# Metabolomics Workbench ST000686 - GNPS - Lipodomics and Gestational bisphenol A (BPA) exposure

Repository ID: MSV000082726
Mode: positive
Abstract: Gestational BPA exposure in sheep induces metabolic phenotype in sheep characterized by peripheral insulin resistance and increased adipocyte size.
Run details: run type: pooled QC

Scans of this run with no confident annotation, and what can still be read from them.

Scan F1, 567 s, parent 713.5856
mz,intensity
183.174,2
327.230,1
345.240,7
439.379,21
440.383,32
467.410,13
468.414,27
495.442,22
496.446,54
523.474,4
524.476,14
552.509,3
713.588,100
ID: Candidate ion formulas, none certain: C42H82O6P+ 0.41. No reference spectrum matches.

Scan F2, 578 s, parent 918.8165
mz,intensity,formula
203.178,3,
261.220,5,C18H29O+
287.238,3,
337.271,4,C21H37O3+
572.484,3,C33H66NO6+
573.479,3,
596.474,7,
597.483,11,
598.488,19,
599.500,23,
601.519,14,C39H69O4+
603.531,13,C39H71O4+
604.538,7,
605.548,21,C39H73O4+
617.512,7,C39H69O5+
618.518,12,
619.470,4,
619.525,25,C39H71O5+
620.477,3,
620.540,5,C35H74NO7+
621.483,7,
621.535,3,
622.496,5,
623.498,6,
624.512,4,
625.513,4,
647.494,3,
823.487,3,
859.586,3,
865.766,6,C57H101O5+ (loss of 2 H2O + NH3)
883.774,76,C57H103O6+ (loss of H2O + NH3)
901.729,13,
901.778,10,C57H105O7+ (loss of NH3)
915.767,3,
916.732,4,
918.805,100,C57H108NO7+ (precursor)
ID: Tentative composition C57H108NO7+.

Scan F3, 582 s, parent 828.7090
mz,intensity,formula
184.072,3,
236.236,1,C16H30N+
264.268,2,C18H34N+
285.235,1,
287.234,1,
481.420,1,
507.442,4,C32H59O4+
509.457,3,C32H61O4+
529.421,2,C34H57O4+
530.531,1,C36H68NO+
531.438,4,C34H59O4+
533.450,1,
535.472,3,C34H63O4+
543.444,1,C35H59O4+
545.451,1,C35H61O4+
548.542,2,C36H70NO2+
557.456,2,C36H61O4+
561.490,4,C36H65O4+
566.556,1,
569.455,4,C37H61O4+
571.474,4,C37H63O4+
573.486,5,C37H65O4+
575.507,1,C37H67O4+
589.489,1,
589.528,2,
599.506,3,C39H67O4+
601.517,1,C39H69O4+
605.538,2,
611.507,1,C40H67O4+
645.478,1,
746.640,3,C50H84NO3+ (loss of C2H10O3)
769.479,1,
793.671,1,C52H89O5+ (loss of H2O + NH3)
810.769,9,
811.677,5,C52H91O6+ (loss of NH3)
828.704,100,C52H94NO6+ (precursor)
ID: Tentative composition C52H94NO6+. Estimated probability 0.87.

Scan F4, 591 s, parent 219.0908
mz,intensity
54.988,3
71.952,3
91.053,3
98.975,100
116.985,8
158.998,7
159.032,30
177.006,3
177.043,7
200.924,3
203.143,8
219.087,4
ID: Likely metal adduct ion. Estimated probability 0.71.

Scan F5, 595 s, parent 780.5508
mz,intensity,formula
146.980,2,
184.073,4,C5H15NO4P+
479.894,3,
481.426,100,C30H57O4+
493.427,17,
495.443,38,C31H59O4+
507.442,69,C32H59O4+
509.456,41,C32H61O4+
521.457,89,C33H61O4+
523.470,7,C33H63O4+
533.756,3,
535.472,64,C34H63O4+
537.490,17,
549.489,23,C35H65O4+
551.490,4,
563.504,80,C36H67O4+
565.519,2,
577.520,21,C37H69O4+
591.539,10,
597.487,7,
721.477,9,C41H70O8P+ (loss of C3H9N)
763.683,5,
778.184,4,
780.554,83,C44H79NO8P+ (precursor)
ID: Tentative composition C44H79NO8P+. Estimated probability 0.53.

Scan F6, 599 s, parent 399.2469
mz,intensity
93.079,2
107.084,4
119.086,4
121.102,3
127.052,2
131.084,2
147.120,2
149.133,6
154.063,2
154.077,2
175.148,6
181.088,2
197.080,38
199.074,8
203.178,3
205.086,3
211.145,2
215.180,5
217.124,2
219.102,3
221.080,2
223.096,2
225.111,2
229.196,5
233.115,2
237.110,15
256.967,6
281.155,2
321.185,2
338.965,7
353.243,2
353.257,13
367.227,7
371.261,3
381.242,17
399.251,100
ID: Small ions: 149.133 C11H17+, 121.102 C9H13+, 119.086 C9H11+. No formula scored well. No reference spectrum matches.

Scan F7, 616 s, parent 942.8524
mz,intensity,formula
88.075,1,
88.113,33,
575.507,3,C37H67O4+
577.522,6,C37H69O4+
601.521,3,C39H69O4+
603.536,1,
623.508,2,
625.522,1,
627.536,1,
631.570,2,C41H75O4+
649.519,3,
882.769,1,
939.802,1,
942.852,100,C60H112NO6+ (precursor)
ID: Tentative composition C60H112NO6+. A better scan would help confirm this. Estimated probability 0.72.

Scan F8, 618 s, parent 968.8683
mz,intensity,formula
88.076,1,
88.113,26,
575.509,1,
577.520,2,C37H69O4+
587.504,1,C38H67O4+
589.525,1,
599.509,1,
600.512,1,
602.524,1,
603.537,1,
625.519,1,
919.735,1,
927.735,1,
965.614,1,
965.787,1,
968.867,100,C62H114NO6+ (precursor)
ID: Tentative composition C62H114NO6+. A better scan would help confirm this. Estimated probability 0.78.

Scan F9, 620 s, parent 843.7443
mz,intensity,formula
184.073,2,
211.207,2,
239.238,4,C16H31O+
261.221,3,C18H29O+
263.235,1,
264.268,7,
265.254,4,C18H33O+
265.272,4,
339.294,1,
513.469,2,C35H61O2+
521.459,5,C33H61O4+
523.474,36,C33H63O4+
527.487,2,
547.744,1,
549.491,46,C35H65O4+
551.508,15,
559.474,2,
561.490,4,C36H65O4+
563.504,2,C36H67O4+
565.518,5,C36H69O4+
573.485,3,C37H65O4+
575.509,3,
577.522,36,C37H69O4+
579.539,1,
586.601,3,
587.505,6,C38H67O4+
587.595,10,
601.520,5,C39H69O4+
603.540,1,
605.557,3,
825.735,9,C54H97O5+ (loss of H2O)
840.957,1,
841.039,2,
843.741,100,C54H99O6+ (precursor)
ID: Tentative composition C54H99O6+.

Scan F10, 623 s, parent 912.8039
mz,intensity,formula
264.267,1,C18H34N+
289.251,1,C20H33O+
563.502,4,C36H67O4+
565.521,1,
575.506,2,C37H67O4+
577.519,1,C37H69O4+
589.519,7,C38H69O4+
591.533,4,C38H71O4+
599.505,6,C39H67O4+
601.519,4,C39H69O4+
603.534,2,C39H71O4+
607.854,2,
608.861,14,
609.867,17,
610.872,14,
611.881,9,
612.609,2,C42H78NO+
612.886,5,
613.519,9,C40H69O4+
613.893,3,
615.536,14,C40H71O4+
617.549,3,C40H73O4+
625.521,6,C41H69O4+
627.537,4,C41H71O4+
630.620,2,C42H80NO2+
632.635,5,C42H82NO2+
634.650,1,C42H84NO2+
639.535,4,C42H71O4+
650.643,2,C42H84NO3+
653.553,1,C43H73O4+
854.736,1,
877.769,1,C58H101O5+ (loss of H2O + NH3)
894.865,11,
895.779,12,C58H103O6+ (loss of NH3)
907.768,4,
912.804,100,C58H106NO6+ (precursor)
ID: Tentative composition C58H106NO6+. Estimated probability 0.89.

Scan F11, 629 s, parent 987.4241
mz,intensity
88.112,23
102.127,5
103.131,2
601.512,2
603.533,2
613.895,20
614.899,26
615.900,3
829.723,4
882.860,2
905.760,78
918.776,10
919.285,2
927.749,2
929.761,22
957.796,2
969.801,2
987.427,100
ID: Small ions: 102.127 C6H16N+, 88.112 C5H14N+. No formula scored well. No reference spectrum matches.

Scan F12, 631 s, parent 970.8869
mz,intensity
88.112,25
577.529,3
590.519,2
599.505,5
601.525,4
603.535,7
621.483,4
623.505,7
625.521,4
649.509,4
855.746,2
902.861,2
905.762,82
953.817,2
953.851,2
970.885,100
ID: Tentative composition C62H116NO6+.

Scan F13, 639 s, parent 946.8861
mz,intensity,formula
88.112,24,
247.240,1,
263.238,1,
264.269,1,
265.251,2,C18H33O+
339.290,2,C21H39O3+
341.306,1,
575.504,3,C37H67O4+
577.519,3,C37H69O4+
592.539,1,
601.519,14,
603.534,20,C39H71O4+
604.540,1,
605.550,13,C39H73O4+
610.872,2,
611.883,2,
612.888,1,
613.902,1,
629.550,4,
642.659,1,C44H84NO+
642.929,4,
643.936,3,
644.940,2,
645.954,1,
664.531,1,
885.797,1,
886.793,1,
928.830,1,
946.882,100,C60H116NO6+ (precursor)
ID: Tentative composition C60H116NO6+. Estimated probability 0.89.

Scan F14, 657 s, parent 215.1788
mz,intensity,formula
55.059,1,
77.047,1,
79.054,3,C6H7+
81.069,4,C6H9+
83.083,1,
89.034,1,
91.054,10,C7H7+
93.071,6,C7H9+
95.086,6,C7H11+
95.098,1,
103.057,1,
105.070,6,C8H9+
107.085,10,C8H11+
109.100,2,C8H13+
113.951,7,
115.061,1,
117.067,4,
119.085,7,C9H11+ (loss of C7H12)
121.101,6,C9H13+ (loss of C7H10)
128.061,2,
129.070,3,C10H9+ (loss of C6H14)
131.086,11,C10H11+ (loss of C6H12)
131.958,2,
133.100,13,C10H13+ (loss of C6H10)
135.116,3,C10H15+ (loss of C6H8)
143.085,1,C11H11+ (loss of C5H12)
145.101,16,C11H13+ (loss of C5H10)
147.116,3,C11H15+ (loss of C5H8)
154.974,4,
155.114,2,
159.115,26,C12H15+ (loss of C4H8)
160.126,1,
171.113,6,
173.133,14,C13H17+ (loss of C3H6)
187.149,3,C14H19+ (loss of C2H4)
215.179,100,C16H23+ (precursor)
ID: Tentative composition C16H23+. Estimated probability 0.90.

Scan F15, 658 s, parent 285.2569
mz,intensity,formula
79.057,2,
81.071,4,C6H9+
81.085,1,
83.090,1,
93.071,5,C7H9+
95.086,3,C7H11+
105.070,4,C8H9+
107.088,1,
109.103,4,
115.052,2,
117.067,1,
119.085,3,C9H11+
121.102,5,C9H13+
123.117,2,C9H15+
133.099,2,
133.109,2,
135.117,9,C10H15+
147.115,3,
149.133,6,C11H17+
155.029,1,
159.117,3,C12H15+
161.132,10,C12H17+
163.148,4,C12H19+
165.001,6,
173.133,2,C13H17+
175.146,4,C13H19+
177.169,1,
183.016,2,
187.148,2,C14H19+ (loss of C7H14)
189.162,13,C14H21+ (loss of C7H12)
201.162,2,C15H21+ (loss of C6H12)
203.177,5,C15H23+ (loss of C6H10)
215.177,3,
229.196,4,C17H25+ (loss of C4H8)
244.216,3,
285.258,100,C21H33+ (precursor)
ID: Tentatively pregnanediol, CC(O)C1CCC2C3CCC4CC(O)CCC4(C)C3CCC12C (C21H36O2, [M+H-2H2O]+). Estimated probability 0.51.
Candidates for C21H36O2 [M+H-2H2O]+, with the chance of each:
pregnanediol, CC(O)C1CCC2C3CCC4CC(O)CCC4(C)C3CCC12C 51%
something else 49%

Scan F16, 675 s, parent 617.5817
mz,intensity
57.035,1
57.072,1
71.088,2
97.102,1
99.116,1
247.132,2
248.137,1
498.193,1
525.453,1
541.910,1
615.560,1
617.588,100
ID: Small ions: 99.116 C7H15+, 97.102 C7H13+. No formula scored well. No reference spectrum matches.

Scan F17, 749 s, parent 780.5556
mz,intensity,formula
146.981,2,C2H5NaO4P+
184.073,2,
575.507,3,
597.487,11,
721.481,12,C39H71NaO8P+ (loss of C3H9N)
744.465,1,
745.624,1,
780.554,100,C42H80NNaO8P+ (precursor)
ID: Tentative composition C42H80NNaO8P+. The call may need more than this one scan. Estimated probability 0.65.
